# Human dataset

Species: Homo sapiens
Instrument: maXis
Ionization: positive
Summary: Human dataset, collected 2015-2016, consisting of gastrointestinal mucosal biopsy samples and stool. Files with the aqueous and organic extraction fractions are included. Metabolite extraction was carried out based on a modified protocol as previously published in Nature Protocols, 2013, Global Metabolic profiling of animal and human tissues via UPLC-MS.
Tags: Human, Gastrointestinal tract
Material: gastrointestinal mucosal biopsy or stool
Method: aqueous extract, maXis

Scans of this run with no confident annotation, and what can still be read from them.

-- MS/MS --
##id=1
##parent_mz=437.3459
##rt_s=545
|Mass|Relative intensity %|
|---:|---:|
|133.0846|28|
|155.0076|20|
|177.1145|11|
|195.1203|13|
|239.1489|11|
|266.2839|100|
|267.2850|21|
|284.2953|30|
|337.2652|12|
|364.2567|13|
No formula scored well. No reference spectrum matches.

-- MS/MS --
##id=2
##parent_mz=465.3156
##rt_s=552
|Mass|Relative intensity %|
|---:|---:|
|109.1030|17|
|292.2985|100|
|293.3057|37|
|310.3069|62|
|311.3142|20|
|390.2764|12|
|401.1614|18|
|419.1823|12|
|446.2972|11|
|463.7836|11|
Best ion formula, uncertain: C23H47NO6P+. What was isolated is the M+1 isotope of that ion.

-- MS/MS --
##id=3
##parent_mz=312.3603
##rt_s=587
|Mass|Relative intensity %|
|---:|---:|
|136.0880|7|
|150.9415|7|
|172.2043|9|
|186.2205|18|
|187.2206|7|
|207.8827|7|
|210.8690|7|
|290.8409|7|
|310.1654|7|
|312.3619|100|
Best ion formula, uncertain: C21H46N+. A better scan would help confirm this.

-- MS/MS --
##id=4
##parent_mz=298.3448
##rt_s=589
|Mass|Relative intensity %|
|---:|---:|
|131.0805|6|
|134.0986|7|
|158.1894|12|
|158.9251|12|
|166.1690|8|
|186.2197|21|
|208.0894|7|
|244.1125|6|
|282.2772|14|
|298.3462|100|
Best ion formula, uncertain: C20H44N+.

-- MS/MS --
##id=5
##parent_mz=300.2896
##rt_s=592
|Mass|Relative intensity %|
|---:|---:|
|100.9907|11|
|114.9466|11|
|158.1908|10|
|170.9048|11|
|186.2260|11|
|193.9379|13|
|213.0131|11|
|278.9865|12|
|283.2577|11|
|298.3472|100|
Best ion formula, uncertain: C18H38NO2+. Some main peaks are unassigned, so the spectrum may be mixed.

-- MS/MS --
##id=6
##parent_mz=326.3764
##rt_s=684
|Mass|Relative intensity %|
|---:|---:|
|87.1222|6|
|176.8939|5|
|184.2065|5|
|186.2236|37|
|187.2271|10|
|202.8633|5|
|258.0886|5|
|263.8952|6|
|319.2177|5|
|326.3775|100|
Best ion formula, uncertain: C22H48N+.

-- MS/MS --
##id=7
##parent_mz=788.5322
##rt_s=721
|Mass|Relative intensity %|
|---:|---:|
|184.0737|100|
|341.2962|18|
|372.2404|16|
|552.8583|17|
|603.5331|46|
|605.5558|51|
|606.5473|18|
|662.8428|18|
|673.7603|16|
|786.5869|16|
No formula scored well. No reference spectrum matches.

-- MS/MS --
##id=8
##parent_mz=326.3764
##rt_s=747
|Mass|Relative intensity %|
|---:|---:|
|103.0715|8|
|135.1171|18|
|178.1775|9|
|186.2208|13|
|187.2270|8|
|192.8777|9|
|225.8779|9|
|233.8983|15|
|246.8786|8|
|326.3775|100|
Best ion formula, uncertain: C22H48N+.

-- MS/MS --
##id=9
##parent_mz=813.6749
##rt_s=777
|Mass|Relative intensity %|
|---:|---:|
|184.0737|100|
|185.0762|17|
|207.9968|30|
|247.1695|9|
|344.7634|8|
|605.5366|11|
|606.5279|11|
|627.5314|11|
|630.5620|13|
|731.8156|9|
A weak lead: SM 42:2;O2, C47H93N2O6P, [M+H]+. A better scan would help confirm this.
Peak assignments: 247.1695: C16H23O2+

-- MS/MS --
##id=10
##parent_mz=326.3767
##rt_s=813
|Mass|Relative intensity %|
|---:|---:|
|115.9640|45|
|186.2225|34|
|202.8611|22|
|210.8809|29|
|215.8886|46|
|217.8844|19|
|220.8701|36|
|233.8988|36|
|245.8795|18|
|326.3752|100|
Best ion formula, uncertain: C22H48N+. Some main peaks are unassigned, so the spectrum may be mixed.
